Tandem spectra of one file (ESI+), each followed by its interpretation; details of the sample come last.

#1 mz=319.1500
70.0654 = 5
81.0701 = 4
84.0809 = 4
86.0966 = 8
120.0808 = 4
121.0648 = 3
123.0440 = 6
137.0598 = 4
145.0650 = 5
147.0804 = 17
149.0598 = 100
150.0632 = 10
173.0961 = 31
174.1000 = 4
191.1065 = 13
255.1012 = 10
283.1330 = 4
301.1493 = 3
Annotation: Ion formula probably C13H23N2O7+. This spectrum alone may not be enough to confirm it. RT 2.2 min.
Peak formulas, by exact mass: 70.0654 C4H8N+ | 86.0966 C5H12N+ | 120.0808 C8H10N+ | 123.0440 C7H7O2+ | 137.0598 C8H9O2+ | 145.0650 C10H9O+ | 147.0804 C10H11O+ | 149.0598 C9H9O2+ | 173.0961 C12H13O+ | 191.1065 C12H15O2+

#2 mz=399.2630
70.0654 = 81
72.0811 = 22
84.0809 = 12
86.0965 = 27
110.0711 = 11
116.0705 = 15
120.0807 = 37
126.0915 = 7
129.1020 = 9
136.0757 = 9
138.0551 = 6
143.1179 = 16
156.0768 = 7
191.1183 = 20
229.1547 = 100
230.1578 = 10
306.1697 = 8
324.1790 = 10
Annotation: [M+H]+ of C19H34N4O5; a weak lead is CCC(C)C(NC(=O)C1CCCN1C(=O)C(NC(=O)C(C)N)C(C)C)C(=O)O or something close to it. RT 2.2 min.
Peak formulas, by exact mass: 70.0654 C4H8N+ | 72.0811 C4H10N+ | 84.0809 C5H10N+ | 86.0965 C5H12N+ | 110.0711 C5H8N3+ | 116.0705 C5H10NO2+ | 120.0807 C8H10N+ | 126.0915 C7H12NO+ | 129.1020 C6H13N2O+ | 136.0757 C8H10NO+ | 138.0551 C7H8NO2+ | 143.1179 C7H15N2O+ | 156.0768 C6H10N3O2+ | 191.1183 C11H15N2O+ | 229.1547 C11H21N2O3+ | 306.1697 C17H24NO4+ loss of C2H11N3O | 324.1790 C17H26NO5+ loss of C2H9N3
Chance of each structure for C19H34N4O5 [M+H]+: CCC(C)C(NC(=O)C1CCCN1C(=O)C(NC(=O)C(C)N)C(C)C)C(=O)O: 12% | CCC(C)C(NC(=O)C1CCCN1C(=O)C(C)NC(=O)C(N)C(C)C)C(=O)O (in silico): 4% | not listed: 84%

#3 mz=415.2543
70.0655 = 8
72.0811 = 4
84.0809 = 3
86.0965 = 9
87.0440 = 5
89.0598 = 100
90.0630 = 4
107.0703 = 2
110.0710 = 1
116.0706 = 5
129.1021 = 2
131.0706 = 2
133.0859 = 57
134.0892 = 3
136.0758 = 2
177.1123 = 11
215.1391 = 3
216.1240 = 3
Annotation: Likely Nonaethylene glycol, OCCOCCOCCOCCOCCOCCOCCOCCOCCO (C18H38O10, [M+H]+). RT 2.2 min.
Peak formulas, by exact mass: 87.0440 C4H7O2+ | 89.0598 C4H9O2+ | 133.0859 C6H13O3+ | 177.1123 C8H17O4+
Chance of each structure for C18H38O10 [M+H]+: Nonaethylene glycol, OCCOCCOCCOCCOCCOCCOCCOCCOCCO: 74% | not listed: 26%

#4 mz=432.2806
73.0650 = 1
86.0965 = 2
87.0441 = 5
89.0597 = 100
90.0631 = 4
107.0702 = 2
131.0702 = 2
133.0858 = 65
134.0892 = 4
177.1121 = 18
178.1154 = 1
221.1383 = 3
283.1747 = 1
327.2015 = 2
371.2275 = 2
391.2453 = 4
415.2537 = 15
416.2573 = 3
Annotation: Likely Nonaethylene glycol, OCCOCCOCCOCCOCCOCCOCCOCCOCCO (C18H38O10, [M+NH4]+). Class: Organooxygen compounds. RT 2.2 min.
Peak formulas, by exact mass: 87.0441 C4H7O2+ | 89.0597 C4H9O2+ | 133.0858 C6H13O3+ | 177.1121 C8H17O4+ | 415.2537 C18H39O10+ loss of NH3
Chance of each structure for C18H38O10 [M+NH4]+: Nonaethylene glycol, OCCOCCOCCOCCOCCOCCOCCOCCOCCO: 88% | not listed: 12%

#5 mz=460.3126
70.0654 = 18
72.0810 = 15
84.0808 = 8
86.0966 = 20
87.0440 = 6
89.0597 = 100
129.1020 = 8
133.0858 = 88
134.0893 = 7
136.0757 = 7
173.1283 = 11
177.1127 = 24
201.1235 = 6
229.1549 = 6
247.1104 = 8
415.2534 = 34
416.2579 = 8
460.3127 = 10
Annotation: C20H46NO10+; most likely C20H42O10 as [M+NH4]+. No structure assigned. Class: Organooxygen compounds. RT 2.2 min.
Peak formulas, by exact mass: 87.0440 C4H7O2+ | 89.0597 C4H9O2+ | 133.0858 C6H13O3+ | 177.1127 C8H17O4+ | 415.2534 C18H39O10+ loss of C2H7N | 460.3127 C20H46NO10+ (precursor)
Chance of each structure for C20H42O10 [M+NH4]+: PEG-10EO, CCOCCOCCOCCOCCOCCOCCOCCOCCOCCO: 30% | OCCOCCOCCOCCOCCCCOCCOCCOCCOCCO: 28% | not listed: 42%

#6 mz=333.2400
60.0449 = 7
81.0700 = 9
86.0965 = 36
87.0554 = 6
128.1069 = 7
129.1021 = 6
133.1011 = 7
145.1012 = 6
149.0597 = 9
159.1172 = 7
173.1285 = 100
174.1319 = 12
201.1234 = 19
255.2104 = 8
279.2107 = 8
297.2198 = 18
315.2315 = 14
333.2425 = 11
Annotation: Precursor loses H2O to 315.2315, 2 H2O to 297.2198. Low-mass fragments fit 159.1172 C12H15+, 145.1012 C11H13+, 133.1011 C10H13+, 87.0554 C3H7N2O+, 86.0965 C5H12N+, 81.0700 C6H9+, 60.0449 C2H6NO+. Possible markers: 86.0965 (leucine or isoleucine immonium). Candidate ion formulas, none certain: C16H33N2O5+ 0.09. RT 2.2 min.

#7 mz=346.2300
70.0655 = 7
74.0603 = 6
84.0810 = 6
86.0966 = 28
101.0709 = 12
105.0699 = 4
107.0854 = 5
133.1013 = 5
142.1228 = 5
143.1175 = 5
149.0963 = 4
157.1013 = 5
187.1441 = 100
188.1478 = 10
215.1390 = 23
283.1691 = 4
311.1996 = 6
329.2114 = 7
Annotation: C16H32N3O5+; most likely C16H31N3O5 as [M+H]+. No structure assigned. This scan alone may not settle the call. RT 2.2 min.
Peak formulas, by exact mass: 70.0655 C4H8N+ | 74.0603 C3H8NO+ | 84.0810 C5H10N+ | 86.0966 C5H12N+ | 101.0709 C4H9N2O+ | 105.0699 C8H9+ | 107.0854 C8H11+ | 133.1013 C10H13+ | 142.1228 C8H16NO+ | 143.1175 C7H15N2O+ | 149.0963 C10H13O+ | 157.1013 C12H13+ | 187.1441 C9H19N2O2+ | 215.1390 C10H19N2O3+
Chance of each structure for C16H31N3O5 [M+H]+: Thr-Ile-Ile, CCC(C)C(NC(=O)C(NC(=O)C(N)C(C)O)C(C)CC)C(=O)O: 9% | Thr-Ile-Leu, CCC(C)C(NC(=O)C(N)C(C)O)C(=O)NC(CC(C)C)C(=O)O: 5% | Thr-Leu-Ile, CCC(C)C(NC(=O)C(CC(C)C)NC(=O)C(N)C(C)O)C(=O)O: 4% | not listed: 82%

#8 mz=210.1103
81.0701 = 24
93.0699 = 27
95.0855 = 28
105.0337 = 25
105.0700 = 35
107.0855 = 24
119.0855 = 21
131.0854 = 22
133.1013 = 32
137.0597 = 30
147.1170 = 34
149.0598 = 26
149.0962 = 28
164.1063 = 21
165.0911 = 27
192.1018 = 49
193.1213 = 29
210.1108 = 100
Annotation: C11H16NO3+; most likely C11H15NO3 as [M+H]+. No structure assigned. This scan alone may not settle the call. RT 2.2 min.
Peak formulas, by exact mass: 81.0701 C6H9+ | 93.0699 C7H9+ | 95.0855 C7H11+ | 105.0337 C7H5O+ | 105.0700 C8H9+ | 107.0855 C8H11+ | 119.0855 C9H11+ loss of C2H5NO3 | 131.0854 C10H11+ loss of CH5NO3 | 133.1013 C10H13+ loss of CH3NO3 | 137.0597 C8H9O2+ loss of C3H7NO | 149.0598 C9H9O2+ loss of C2H7NO | 149.0962 C10H13O+ loss of CH3NO2 | 164.1063 C10H14NO+ loss of CH2O2 | 165.0911 C10H13O2+ loss of CH3NO | 192.1018 C11H14NO2+ loss of H2O | 210.1108 C11H16NO3+ (precursor)
Chance of each structure for C11H15NO3 [M+H]+: N,N-bis(2-hydroxyethyl)benzamide, O=C(c1ccccc1)N(CCO)CCO: 47% | not listed: 53%

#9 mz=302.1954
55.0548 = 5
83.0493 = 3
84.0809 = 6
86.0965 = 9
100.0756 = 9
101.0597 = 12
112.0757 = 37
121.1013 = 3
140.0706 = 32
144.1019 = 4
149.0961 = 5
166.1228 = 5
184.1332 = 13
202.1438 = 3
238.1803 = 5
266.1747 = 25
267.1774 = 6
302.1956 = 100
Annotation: C15H28NO5+; most likely C15H27NO5 as [M+H]+. No structure assigned. RT 2.2 min.
Peak formulas, by exact mass: 55.0548 C4H7+ | 83.0493 C5H7O+ | 84.0809 C5H10N+ | 86.0965 C5H12N+ | 100.0756 C5H10NO+ | 101.0597 C5H9O2+ | 112.0757 C6H10NO+ | 121.1013 C9H13+ | 140.0706 C7H10NO2+ | 144.1019 C7H14NO2+ | 149.0961 C10H13O+ | 166.1228 C10H16NO+ | 184.1332 C10H18NO2+ | 202.1438 C10H20NO3+ | 238.1803 C14H24NO2+ loss of CH2O2 + H2O | 266.1747 C15H24NO3+ loss of 2 H2O | 302.1956 C15H28NO5+ (precursor)

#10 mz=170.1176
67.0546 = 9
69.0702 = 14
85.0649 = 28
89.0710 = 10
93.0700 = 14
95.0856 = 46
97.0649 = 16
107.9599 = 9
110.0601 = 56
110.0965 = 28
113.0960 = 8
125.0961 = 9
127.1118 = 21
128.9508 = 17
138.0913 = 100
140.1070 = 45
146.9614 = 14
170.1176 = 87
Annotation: C9H16NO2+; most likely C9H15NO2 as [M+H]+. No structure assigned. RT 2.2 min.
Peak formulas, by exact mass: 67.0546 C5H7+ | 69.0702 C5H9+ | 85.0649 C5H9O+ loss of C4H7NO | 93.0700 C7H9+ loss of C2H7NO2 | 95.0856 C7H11+ loss of C2H5NO2 | 97.0649 C6H9O+ loss of C3H7NO | 110.0601 C6H8NO+ loss of C3H8O | 110.0965 C7H12N+ loss of C2H4O2 | 113.0960 C7H13O+ loss of C2H3NO | 125.0961 C8H13O+ loss of CH3NO | 127.1118 C8H15O+ loss of HNCO | 138.0913 C8H12NO+ loss of CH4O | 140.1070 C8H14NO+ loss of CH2O | 170.1176 C9H16NO2+ (precursor)

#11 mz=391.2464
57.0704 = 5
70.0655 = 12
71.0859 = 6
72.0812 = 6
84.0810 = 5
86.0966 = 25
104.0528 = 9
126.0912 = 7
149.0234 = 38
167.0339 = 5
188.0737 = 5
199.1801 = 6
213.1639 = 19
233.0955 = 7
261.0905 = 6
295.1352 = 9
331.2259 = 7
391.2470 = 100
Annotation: Precursor loses C2H4O2 to 331.2259. Low-mass fragments fit 86.0966 C5H12N+, 84.0810 C5H10N+, 72.0812 C4H10N+, 71.0859 C5H11+, 70.0655 C4H8N+, 57.0704 C4H9+. Possible markers: 86.0966 (leucine or isoleucine immonium), 70.0655 (proline immonium). RT 2.2 min.

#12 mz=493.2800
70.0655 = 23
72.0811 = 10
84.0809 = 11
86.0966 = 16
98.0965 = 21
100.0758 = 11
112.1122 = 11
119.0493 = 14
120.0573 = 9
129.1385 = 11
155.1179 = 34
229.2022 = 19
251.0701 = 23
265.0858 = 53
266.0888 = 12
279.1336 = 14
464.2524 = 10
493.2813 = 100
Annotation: [M+H]+ of C28H36N4O4; a weak lead is O=C1C2c3cc(ccc3OC2c2ccc(O)cc2)C2CC(O)=NCCCN1CCCCNCCCN2 or something close to it. RT 2.2 min.
Peak formulas, by exact mass: 70.0655 C4H8N+ | 72.0811 C4H10N+ | 84.0809 C5H10N+ | 86.0966 C5H12N+ | 98.0965 C6H12N+ | 100.0758 C5H10NO+ | 112.1122 C7H14N+ | 119.0493 C8H7O+ | 129.1385 C7H17N2+ | 155.1179 C8H15N2O+ | 229.2022 C11H25N4O+ | 251.0701 C16H11O3+ | 265.0858 C17H13O3+ | 279.1336 C14H19N2O4+ | 464.2524 C27H34N3O4+ loss of CH3N | 493.2813 C28H37N4O4+ (precursor)
Chance of each structure for C28H36N4O4 [M+H]+: O=C1C2c3cc(ccc3OC2c2ccc(O)cc2)C2CC(O)=NCCCN1CCCCNCCCN2: 35% | O=C1CC2NCCCNCCCCN(CCCN1)C(=O)C=Cc1ccc(O)c(c1)Oc1ccc2cc1: 12% | O=C1CC2NCCCNCCCCN(CCCN1)C(=O)C1c3c(cccc32)OC1c1ccc(O)cc1: 11% | O=C1CC2NCCCCNCCCN(CCCN1)C(=O)C1c3cc2ccc3OC1c1ccc(O)cc1: 6% | not listed: 36%

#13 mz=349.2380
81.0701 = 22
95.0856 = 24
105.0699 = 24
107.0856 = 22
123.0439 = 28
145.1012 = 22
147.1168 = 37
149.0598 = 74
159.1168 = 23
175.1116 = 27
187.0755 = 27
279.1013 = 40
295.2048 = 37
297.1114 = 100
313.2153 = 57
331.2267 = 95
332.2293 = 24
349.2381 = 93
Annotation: Precursor loses H2O to 331.2267, 2 H2O to 313.2153, 3 H2O to 295.2048. Low-mass fragments fit 159.1168 C12H15+, 147.1168 C11H15+, 145.1012 C11H13+, 107.0856 C8H11+, 105.0699 C8H9+, 95.0856 C7H11+, 81.0701 C6H9+. RT 2.2 min.

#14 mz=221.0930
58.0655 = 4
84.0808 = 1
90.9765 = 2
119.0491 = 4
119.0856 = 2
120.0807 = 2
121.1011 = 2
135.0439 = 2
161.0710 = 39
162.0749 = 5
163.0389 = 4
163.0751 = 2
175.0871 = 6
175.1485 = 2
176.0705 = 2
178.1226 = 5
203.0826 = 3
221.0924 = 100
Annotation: C11H13N2O3+; most likely C11H12N2O3 as [M+H]+. No structure assigned. This scan alone may not settle the call. RT 2.2 min.
Peak formulas, by exact mass: 58.0655 C3H8N+ | 119.0491 C8H7O+ | 119.0856 C9H11+ | 120.0807 C8H10N+ | 161.0710 C9H9N2O+ loss of C2H4O2 | 163.0389 C9H7O3+ loss of C2H6N2 | 163.0751 C10H11O2+ loss of CH2N2O | 175.0871 C10H11N2O+ loss of CH2O2 | 176.0705 C10H10NO2+ loss of CH3NO | 203.0826 C11H11N2O2+ loss of H2O | 221.0924 C11H13N2O3+ (precursor)

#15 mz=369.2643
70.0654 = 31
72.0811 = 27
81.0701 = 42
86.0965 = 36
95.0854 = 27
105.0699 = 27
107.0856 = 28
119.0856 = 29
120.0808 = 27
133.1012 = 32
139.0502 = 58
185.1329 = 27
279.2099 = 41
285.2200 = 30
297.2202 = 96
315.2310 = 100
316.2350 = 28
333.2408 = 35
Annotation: Precursor loses 3 H2O to 315.2310. Low-mass fragments fit 133.1012 C10H13+, 120.0808 C8H10N+, 119.0856 C9H11+, 107.0856 C8H11+, 105.0699 C8H9+, 95.0854 C7H11+, 86.0965 C5H12N+, 81.0701 C6H9+, 72.0811 C4H10N+, 70.0654 C4H8N+. Possible markers: 120.0808 (phenylalanine immonium), 86.0965 (leucine or isoleucine immonium), 70.0654 (proline immonium). RT 2.2 min.

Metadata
Organism: Rattus norvegicus
Mass spectrometer: Q Exactive
Preparation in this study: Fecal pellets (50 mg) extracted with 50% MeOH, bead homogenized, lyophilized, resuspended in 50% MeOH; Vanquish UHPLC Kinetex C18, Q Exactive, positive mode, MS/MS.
Material: feces
Title: ONR RatStudy
